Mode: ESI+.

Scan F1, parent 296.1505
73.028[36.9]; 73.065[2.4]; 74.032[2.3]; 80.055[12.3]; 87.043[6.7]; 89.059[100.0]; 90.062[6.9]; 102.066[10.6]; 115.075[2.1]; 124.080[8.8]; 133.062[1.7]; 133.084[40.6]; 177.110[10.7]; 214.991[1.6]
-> By mass alone: 102.066 C3H8N3O+, 89.059 C4H9O2+, 73.028 C3H5O2+. It comes off at 3.6 min.

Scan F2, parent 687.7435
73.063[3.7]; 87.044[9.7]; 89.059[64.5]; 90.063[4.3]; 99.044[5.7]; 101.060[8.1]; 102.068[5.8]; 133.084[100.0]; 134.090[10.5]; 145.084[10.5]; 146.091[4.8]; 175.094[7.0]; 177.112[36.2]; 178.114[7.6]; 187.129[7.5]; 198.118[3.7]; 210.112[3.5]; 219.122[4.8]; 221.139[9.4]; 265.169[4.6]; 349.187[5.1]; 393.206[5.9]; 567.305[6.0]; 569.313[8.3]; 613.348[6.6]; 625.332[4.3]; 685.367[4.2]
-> By mass alone: 101.060 C5H9O2+, 99.044 C5H7O2+, 89.059 C4H9O2+, 87.044 C4H7O2+. It comes off at 4.5 min.

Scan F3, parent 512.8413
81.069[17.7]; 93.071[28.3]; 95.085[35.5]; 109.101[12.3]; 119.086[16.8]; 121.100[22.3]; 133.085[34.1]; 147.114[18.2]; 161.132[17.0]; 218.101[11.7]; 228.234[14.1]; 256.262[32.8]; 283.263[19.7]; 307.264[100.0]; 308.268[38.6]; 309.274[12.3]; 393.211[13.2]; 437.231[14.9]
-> By mass alone: 161.132 C12H17+, 119.086 C9H11+, 109.101 C8H13+, 95.085 C7H11+, 81.069 C6H9+. It comes off at 8.0 min.

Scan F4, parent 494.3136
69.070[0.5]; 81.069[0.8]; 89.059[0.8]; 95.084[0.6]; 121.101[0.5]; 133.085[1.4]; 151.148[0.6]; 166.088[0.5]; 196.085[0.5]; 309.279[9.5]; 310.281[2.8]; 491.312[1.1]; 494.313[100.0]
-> By mass alone: 151.148 C11H19+, 121.101 C9H13+, 89.059 C4H9O2+, 69.070 C5H9+. It comes off at 8.3 min.

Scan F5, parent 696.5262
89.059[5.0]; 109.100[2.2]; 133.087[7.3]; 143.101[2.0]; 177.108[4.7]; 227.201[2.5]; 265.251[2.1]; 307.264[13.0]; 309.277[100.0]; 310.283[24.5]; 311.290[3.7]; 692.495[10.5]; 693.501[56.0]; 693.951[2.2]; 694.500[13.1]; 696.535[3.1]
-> Best ion formula, uncertain: C36H74NO11+. The call may need more than this one scan. It comes off at 8.5 min.

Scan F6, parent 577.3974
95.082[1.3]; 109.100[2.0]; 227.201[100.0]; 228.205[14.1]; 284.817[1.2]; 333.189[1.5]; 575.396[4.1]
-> Best ion formula, uncertain: C30H57O10+. A better scan would help confirm this. It comes off at 9.5 min.
Ranked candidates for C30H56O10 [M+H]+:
  C=C(C)C(=O)OCCOCCOCCOCCOCCOCCOCCOC(=O)CCCCCCCCCCC: 9%
  CCCCCCCCCCCC(O)CC(=O)OC(CCCCCCC)CC(=O)OC1OC(CO)C(O)C(O)C1O: 3%
  none of these: 88%
Fragment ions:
  227.201 = C14H27O2+

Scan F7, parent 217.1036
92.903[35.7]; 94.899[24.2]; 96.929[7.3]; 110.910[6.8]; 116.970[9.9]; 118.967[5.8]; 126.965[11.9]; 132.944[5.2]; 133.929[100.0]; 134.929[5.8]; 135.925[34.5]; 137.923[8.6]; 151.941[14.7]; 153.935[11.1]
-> Reads as inorganic or metal-containing ion. It comes off at 12.3 min.

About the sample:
Source given for the study: Marine Sediment
MS platform: impact
Sample: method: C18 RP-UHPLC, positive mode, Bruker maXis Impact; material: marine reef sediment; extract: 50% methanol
Project: SEED Sediment Samples Dec 2018
Tags: Marine Sediment, Reef, Soil
MassIVE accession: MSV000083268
